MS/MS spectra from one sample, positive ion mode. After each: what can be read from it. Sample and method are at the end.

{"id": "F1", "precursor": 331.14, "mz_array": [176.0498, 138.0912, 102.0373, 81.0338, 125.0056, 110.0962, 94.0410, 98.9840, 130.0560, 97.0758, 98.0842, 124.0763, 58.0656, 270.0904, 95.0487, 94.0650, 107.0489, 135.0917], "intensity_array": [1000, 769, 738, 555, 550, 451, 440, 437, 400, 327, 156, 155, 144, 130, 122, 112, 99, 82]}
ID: By mass alone: 138.0912 C8H12NO+, 135.0917 C8H11N2+, 110.0962 C7H12N+, 107.0489 C7H7O+, 97.0758 C5H9N2+, 95.0487 C6H7O+, 94.0650 C6H8N+, 81.0338 C5H5O+, 58.0656 C3H8N+. Eluted at 5.5 min.

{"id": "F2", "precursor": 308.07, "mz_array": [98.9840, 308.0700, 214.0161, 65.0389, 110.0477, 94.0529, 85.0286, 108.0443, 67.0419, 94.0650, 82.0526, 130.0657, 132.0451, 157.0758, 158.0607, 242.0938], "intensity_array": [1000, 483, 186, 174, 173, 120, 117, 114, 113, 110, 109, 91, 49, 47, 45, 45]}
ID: By mass alone: 108.0443 C6H6NO+, 94.0650 C6H8N+, 85.0286 C4H5O2+, 65.0389 C5H5+. Eluted at 5.5 min.

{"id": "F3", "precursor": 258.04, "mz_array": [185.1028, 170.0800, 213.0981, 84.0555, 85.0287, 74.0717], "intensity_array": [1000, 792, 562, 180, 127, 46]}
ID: By mass alone: 84.0555 C3H6N3+. Eluted at 6.0 min.

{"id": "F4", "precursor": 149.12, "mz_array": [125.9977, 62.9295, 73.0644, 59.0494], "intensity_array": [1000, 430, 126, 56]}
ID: Unknown. Eluted at 6.1 min.

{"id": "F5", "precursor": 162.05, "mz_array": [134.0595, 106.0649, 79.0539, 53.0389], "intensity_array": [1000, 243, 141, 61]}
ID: Unassigned. Eluted at 6.8 min.

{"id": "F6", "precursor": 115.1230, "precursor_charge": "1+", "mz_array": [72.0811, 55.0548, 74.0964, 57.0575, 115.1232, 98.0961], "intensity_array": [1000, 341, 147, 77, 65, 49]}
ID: By mass alone: 74.0964 C4H12N+, 72.0811 C4H10N+. Eluted at 6.9 min.

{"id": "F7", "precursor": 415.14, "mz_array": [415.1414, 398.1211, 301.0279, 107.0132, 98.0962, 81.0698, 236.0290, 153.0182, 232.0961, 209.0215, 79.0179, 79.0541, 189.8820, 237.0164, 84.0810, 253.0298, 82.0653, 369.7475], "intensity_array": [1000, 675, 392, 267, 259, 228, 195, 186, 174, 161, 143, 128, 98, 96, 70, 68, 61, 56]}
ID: By mass alone: 98.0962 C6H12N+, 84.0810 C5H10N+, 82.0653 C5H8N+, 81.0698 C6H9+, 79.0541 C6H7+, 79.0179 C5H3O+. Eluted at 7.0 min.

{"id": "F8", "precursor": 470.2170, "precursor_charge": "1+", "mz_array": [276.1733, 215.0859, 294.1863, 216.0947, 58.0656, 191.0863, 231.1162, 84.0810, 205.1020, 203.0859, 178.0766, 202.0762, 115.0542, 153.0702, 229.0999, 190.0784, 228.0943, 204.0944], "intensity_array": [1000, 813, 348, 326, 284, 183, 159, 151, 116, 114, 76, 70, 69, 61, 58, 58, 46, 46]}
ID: By mass alone: 153.0702 C12H9+, 115.0542 C9H7+, 84.0810 C5H10N+, 58.0656 C3H8N+. Often a marker: 84.0810 (lysine or pipecolate immonium); isomers are possible. Eluted at 7.3 min.

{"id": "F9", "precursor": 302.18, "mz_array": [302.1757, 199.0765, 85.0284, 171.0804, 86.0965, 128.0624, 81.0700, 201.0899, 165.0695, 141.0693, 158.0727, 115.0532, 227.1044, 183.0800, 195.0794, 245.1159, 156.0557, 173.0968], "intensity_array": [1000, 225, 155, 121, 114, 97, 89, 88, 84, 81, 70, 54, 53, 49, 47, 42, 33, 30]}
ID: By mass alone: 86.0965 C5H12N+, 85.0284 C4H5O2+, 81.0700 C6H9+. Often a marker: 86.0965 (leucine or isoleucine immonium); isomers are possible. Eluted at 7.4 min.

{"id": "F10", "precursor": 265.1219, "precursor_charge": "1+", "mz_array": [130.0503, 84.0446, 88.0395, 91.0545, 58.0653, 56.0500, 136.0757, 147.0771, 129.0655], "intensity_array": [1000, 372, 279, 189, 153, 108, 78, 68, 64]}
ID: By mass alone: 130.0503 C5H8NO3+, 129.0655 C5H9N2O2+, 91.0545 C7H7+, 88.0395 C3H6NO2+, 84.0446 C4H6NO+, 58.0653 C3H8N+, 56.0500 C3H6N+. Often a marker: 91.0545 (benzyl or tropylium), 84.0446 (glutamate or glutamine fragment); isomers are possible. Eluted at 7.5 min.

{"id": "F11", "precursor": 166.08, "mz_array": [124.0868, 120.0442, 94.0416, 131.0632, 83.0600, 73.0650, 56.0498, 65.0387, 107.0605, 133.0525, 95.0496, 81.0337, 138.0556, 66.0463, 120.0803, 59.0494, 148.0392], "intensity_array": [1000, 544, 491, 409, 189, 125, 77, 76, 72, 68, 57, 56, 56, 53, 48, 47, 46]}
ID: No annotation. Eluted at 7.5 min.

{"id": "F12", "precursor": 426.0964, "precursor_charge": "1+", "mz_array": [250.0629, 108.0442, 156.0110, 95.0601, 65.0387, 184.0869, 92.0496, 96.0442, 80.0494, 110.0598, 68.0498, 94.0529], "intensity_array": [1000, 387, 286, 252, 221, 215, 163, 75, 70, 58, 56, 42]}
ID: By mass alone: 110.0598 C6H8NO+, 108.0442 C6H6NO+, 96.0442 C5H6NO+, 95.0601 C5H7N2+, 92.0496 C6H6N+, 80.0494 C5H6N+, 68.0498 C4H6N+, 65.0387 C5H5+. Eluted at 8.2 min.

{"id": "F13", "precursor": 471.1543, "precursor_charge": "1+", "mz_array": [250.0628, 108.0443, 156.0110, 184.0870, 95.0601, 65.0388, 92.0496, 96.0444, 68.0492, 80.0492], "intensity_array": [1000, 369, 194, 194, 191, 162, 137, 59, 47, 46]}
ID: By mass alone: 108.0443 C6H6NO+, 96.0444 C5H6NO+, 95.0601 C5H7N2+, 92.0496 C6H6N+, 65.0388 C5H5+. Eluted at 8.3 min.

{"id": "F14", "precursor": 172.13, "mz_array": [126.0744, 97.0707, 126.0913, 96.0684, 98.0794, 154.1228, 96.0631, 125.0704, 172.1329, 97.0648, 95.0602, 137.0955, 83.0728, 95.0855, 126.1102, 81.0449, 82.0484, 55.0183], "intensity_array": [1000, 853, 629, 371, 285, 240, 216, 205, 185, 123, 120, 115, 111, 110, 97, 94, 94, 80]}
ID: By mass alone: 126.0913 C7H12NO+. Eluted at 8.4 min.

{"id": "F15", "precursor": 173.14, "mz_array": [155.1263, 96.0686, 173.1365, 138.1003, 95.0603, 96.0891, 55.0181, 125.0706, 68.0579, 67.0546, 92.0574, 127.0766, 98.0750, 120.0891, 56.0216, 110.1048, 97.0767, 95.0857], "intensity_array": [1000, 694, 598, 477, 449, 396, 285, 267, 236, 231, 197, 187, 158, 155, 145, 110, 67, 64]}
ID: Unknown. Eluted at 8.6 min.

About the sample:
MS platform: Q Exactive
Preparation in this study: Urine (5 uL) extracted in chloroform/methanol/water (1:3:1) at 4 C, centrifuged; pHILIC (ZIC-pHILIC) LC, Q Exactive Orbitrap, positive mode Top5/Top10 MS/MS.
This injection: method: pHILIC, Q Exactive, positive mode MS/MS; run type: pooled QC
Data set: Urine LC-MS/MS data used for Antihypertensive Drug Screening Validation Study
